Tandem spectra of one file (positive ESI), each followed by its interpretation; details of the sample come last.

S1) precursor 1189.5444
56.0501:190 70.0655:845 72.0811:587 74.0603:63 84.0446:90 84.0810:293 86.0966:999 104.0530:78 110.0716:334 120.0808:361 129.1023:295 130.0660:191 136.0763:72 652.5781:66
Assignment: Small ions: 136.0763 C8H10NO+, 130.0660 C9H8N+, 129.1023 C6H13N2O+, 120.0808 C8H10N+, 110.0716 C5H8N3+, 86.0966 C5H12N+, 84.0810 C5H10N+, 84.0446 C4H6NO+, 74.0603 C3H8NO+, 72.0811 C4H10N+, 70.0655 C4H8N+, 56.0501 C3H6N+. Possible markers: 130.0660 (indole methylene), 120.0808 (phenylalanine immonium), 110.0716 (histidine immonium). RT = 338 s

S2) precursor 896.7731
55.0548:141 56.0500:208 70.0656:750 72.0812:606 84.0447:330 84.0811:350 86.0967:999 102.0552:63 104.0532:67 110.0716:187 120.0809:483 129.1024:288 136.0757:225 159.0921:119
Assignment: Small ions: 159.0921 C10H11N2+, 136.0757 C8H10NO+, 129.1024 C6H13N2O+, 120.0809 C8H10N+, 110.0716 C5H8N3+, 102.0552 C4H8NO2+, 86.0967 C5H12N+, 84.0811 C5H10N+, 84.0447 C4H6NO+, 72.0812 C4H10N+, 70.0656 C4H8N+, 56.0500 C3H6N+, 55.0548 C4H7+. Possible markers: 136.0757 (tyrosine immonium), 120.0809 (phenylalanine immonium), 110.0716 (histidine immonium). RT = 333 s

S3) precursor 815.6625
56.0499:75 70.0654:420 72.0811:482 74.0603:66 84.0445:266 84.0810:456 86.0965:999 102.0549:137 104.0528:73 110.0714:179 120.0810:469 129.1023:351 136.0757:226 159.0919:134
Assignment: Small ions: 159.0919 C10H11N2+, 136.0757 C8H10NO+, 129.1023 C6H13N2O+, 120.0810 C8H10N+, 110.0714 C5H8N3+, 102.0549 C4H8NO2+, 86.0965 C5H12N+, 84.0810 C5H10N+, 84.0445 C4H6NO+, 74.0603 C3H8NO+, 72.0811 C4H10N+, 70.0654 C4H8N+, 56.0499 C3H6N+. Possible markers: 136.0757 (tyrosine immonium), 120.0810 (phenylalanine immonium), 110.0714 (histidine immonium). RT = 327 s
